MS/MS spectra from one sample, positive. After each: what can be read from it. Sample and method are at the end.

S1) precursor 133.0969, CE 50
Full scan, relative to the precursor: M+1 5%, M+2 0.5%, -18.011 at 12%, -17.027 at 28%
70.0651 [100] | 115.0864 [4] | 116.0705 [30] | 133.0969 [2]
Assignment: [M+H]+ of C5H12N2O2, probably Ornithine, NCCCC(N)C(=O)O. Likely class: Carboxylic acids and derivatives. tR 13.7 min.
Peak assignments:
- 70.0651 C4H8N+ (CH5NO2 lost)
- 116.0705 C5H10NO2+ (NH3 lost)
- 133.0969 C5H13N2O2+ (precursor)
Ranked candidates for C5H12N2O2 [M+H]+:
- Ornithine, NCCCC(N)C(=O)O: 83%
- something else: 17%

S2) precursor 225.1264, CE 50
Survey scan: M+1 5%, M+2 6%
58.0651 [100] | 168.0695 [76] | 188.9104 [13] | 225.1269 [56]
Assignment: Likely formula C8H20N2O3S ([M+H]+, ion C8H21N2O3S+). tR 13.7 min.
Peak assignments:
- 58.0651 C3H8N+
- 168.0695 C5H14NO3S+ (C3H7N lost)
- 225.1269 C8H21N2O3S+ (precursor)

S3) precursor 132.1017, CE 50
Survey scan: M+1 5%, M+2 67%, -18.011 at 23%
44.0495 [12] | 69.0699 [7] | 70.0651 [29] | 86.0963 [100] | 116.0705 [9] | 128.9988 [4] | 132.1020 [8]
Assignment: [M+H]+ of C6H13NO2; a weak lead is Leucine, CC(C)CC(N)C(=O)O or something close to it. Likely class: Carboxylic acids and derivatives. tR 13.7 min.
Peak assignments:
- 44.0495 C2H6N+ (C4H8O2 lost)
- 69.0699 C5H9+ (CH5NO2 lost)
- 70.0651 C4H8N+ (C2H6O2 lost)
- 86.0963 C5H12N+ (CH2O2 lost)
- 116.0705 C5H10NO2+ (CH4 lost)
- 132.1020 C6H14NO2+ (precursor)
Ranked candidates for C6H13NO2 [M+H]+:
- Leucine, CC(C)CC(N)C(=O)O: 66%
- Isoleucine, CCC(C)C(N)C(=O)O: 3%
- something else: 31%

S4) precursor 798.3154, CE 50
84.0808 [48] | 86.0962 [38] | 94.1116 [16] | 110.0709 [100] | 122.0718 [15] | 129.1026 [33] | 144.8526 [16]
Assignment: Fragments with one fitting formula: 110.0709 C5H8N3+, 86.0962 C5H12N+, 84.0808 C5H10N+. Commonly read as 110.0709 (histidine immonium), 86.0962 (leucine or isoleucine immonium), 84.0808 (lysine or pipecolate immonium), though other structures fit. The spectrum may be mixed. tR 13.7 min.

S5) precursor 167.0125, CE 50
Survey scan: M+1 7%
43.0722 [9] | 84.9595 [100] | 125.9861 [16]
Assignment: Reads as calcium adduct ion (CaC5H7N2O2+). A better scan would help confirm this. tR 13.7 min.

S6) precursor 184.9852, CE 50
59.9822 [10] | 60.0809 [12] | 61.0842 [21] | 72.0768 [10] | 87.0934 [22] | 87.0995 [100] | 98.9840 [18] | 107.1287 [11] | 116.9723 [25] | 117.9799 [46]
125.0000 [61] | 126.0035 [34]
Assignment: Likely inorganic or metal-containing ion. A better scan would help confirm this. The spectrum may be mixed. tR 13.7 min.

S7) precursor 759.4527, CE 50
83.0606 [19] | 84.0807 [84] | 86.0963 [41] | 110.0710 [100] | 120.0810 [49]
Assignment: Fragments with one fitting formula: 120.0810 C8H10N+, 110.0710 C5H8N3+, 86.0963 C5H12N+, 84.0807 C5H10N+, 83.0606 C4H7N2+. Commonly read as 120.0810 (phenylalanine immonium), 110.0710 (histidine immonium), 86.0963 (leucine or isoleucine immonium), though other structures fit. Tentative formulas, best first: C40H63N4O10+ (score 0.09, explains 100%). The spectrum may be mixed. tR 13.7 min.

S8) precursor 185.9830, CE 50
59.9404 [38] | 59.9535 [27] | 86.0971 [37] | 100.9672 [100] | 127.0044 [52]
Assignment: Likely inorganic or metal-containing ion. The spectrum may be mixed. tR 13.7 min.

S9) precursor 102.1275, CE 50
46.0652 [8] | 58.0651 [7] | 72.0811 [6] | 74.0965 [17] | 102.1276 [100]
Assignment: Likely formula C6H15N ([M+H]+, ion C6H16N+). Likely class: Organonitrogen compounds. tR 13.7 min.
Peak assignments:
- 46.0652 C2H8N+ (C4H8 lost)
- 58.0651 C3H8N+ (C3H8 lost)
- 72.0811 C4H10N+ (C2H6 lost)
- 74.0965 C4H12N+ (C2H4 lost)
- 102.1276 C6H16N+ (precursor)
Ranked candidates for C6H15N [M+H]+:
- Triethylamine, CCN(CC)CC: 49%
- something else: 51%

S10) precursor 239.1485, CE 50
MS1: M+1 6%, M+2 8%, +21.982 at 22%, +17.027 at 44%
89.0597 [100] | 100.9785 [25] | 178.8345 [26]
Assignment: [M+H]+ of C10H22O6; best candidate, uncertain: pentaethylene glycol, OCCOCCOCCOCCOCCO. tR 13.7 min.
Peak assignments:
- 89.0597 C4H9O2+
Ranked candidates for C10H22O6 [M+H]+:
- pentaethylene glycol, OCCOCCOCCOCCOCCO: 51%
- something else: 49%

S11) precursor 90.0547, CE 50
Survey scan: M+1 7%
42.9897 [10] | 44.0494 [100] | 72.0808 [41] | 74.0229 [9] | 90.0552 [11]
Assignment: Likely formula C3H7NO2 ([M+H]+, ion C3H8NO2+). tR 13.7 min.
Peak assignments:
- 44.0494 C2H6N+ (CH2O2 lost)
- 74.0229 C2H4NO2+ (CH4 lost)
- 90.0552 C3H8NO2+ (precursor)
Ranked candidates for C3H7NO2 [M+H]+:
- Sarcosine, CNCC(=O)O: 17%
- something else: 83%

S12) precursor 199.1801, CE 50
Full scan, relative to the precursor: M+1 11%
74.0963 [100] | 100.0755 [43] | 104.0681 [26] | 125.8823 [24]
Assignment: Likely formula C11H22N2O ([M+H]+, ion C11H23N2O+). Likely class: Organic carbonic acids and derivatives. tR 13.7 min.
Peak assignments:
- 74.0963 C4H12N+
- 100.0755 C5H10NO+ (C6H13N lost)
Ranked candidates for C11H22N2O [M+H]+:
- 3-cyclohexyl-1,1-diethylurea, CCN(CC)C(=O)NC1CCCCC1: 37%
- something else: 63%

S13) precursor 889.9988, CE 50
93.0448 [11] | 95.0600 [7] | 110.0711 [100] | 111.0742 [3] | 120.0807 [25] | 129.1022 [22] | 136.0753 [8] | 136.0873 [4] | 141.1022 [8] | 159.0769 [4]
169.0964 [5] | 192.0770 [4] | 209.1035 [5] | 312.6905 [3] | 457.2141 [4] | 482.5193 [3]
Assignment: Fragments with one fitting formula: 141.1022 C7H13N2O+, 136.0753 C8H10NO+, 129.1022 C6H13N2O+, 120.0807 C8H10N+, 110.0711 C5H8N3+, 95.0600 C5H7N2+, 93.0448 C5H5N2+. Commonly read as 120.0807 (phenylalanine immonium), 110.0711 (histidine immonium), though other structures fit. The spectrum may be mixed. tR 13.7 min.

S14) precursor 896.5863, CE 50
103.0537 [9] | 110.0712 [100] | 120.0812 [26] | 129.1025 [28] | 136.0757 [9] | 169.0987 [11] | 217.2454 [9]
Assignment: Fragments with one fitting formula: 136.0757 C8H10NO+, 129.1025 C6H13N2O+, 110.0712 C5H8N3+, 103.0537 C8H7+. Commonly read as 110.0712 (histidine immonium), though other structures fit. The spectrum may be mixed. tR 13.7 min.

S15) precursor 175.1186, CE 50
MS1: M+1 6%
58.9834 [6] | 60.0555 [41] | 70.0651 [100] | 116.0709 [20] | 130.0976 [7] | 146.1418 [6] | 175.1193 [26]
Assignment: [M+H]+ of C6H14N4O2; best candidate, uncertain: Arginine, NC(N)=NCCCC(N)C(=O)O. Likely class: Carboxylic acids and derivatives. tR 13.7 min.
Peak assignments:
- 70.0651 C4H8N+
- 116.0709 C5H10NO2+ (CH5N3 lost)
- 130.0976 C5H12N3O+ (CH3NO lost)
- 175.1193 C6H15N4O2+ (precursor)
Ranked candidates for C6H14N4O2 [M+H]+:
- Arginine, NC(N)=NCCCC(N)C(=O)O: 68%
- something else: 32%

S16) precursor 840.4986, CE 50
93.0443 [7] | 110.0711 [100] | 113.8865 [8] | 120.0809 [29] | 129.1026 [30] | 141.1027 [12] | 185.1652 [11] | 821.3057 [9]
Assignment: Fragments with one fitting formula: 120.0809 C8H10N+, 110.0711 C5H8N3+, 93.0443 C5H5N2+. Commonly read as 120.0809 (phenylalanine immonium), 110.0711 (histidine immonium), though other structures fit. The spectrum may be mixed. tR 13.7 min.

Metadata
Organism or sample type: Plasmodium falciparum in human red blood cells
Mass spectrometer: Thermo Orbitrap Exploris 240
Sample: material: red blood cells; dose: 41 µM; time: 12 h; health: infected; strain: PfD7-GFP; chromatography: HILIC; Atlantis Premier BEH Z-HILIC (100 x 2.1mm, 1.7um)
Title: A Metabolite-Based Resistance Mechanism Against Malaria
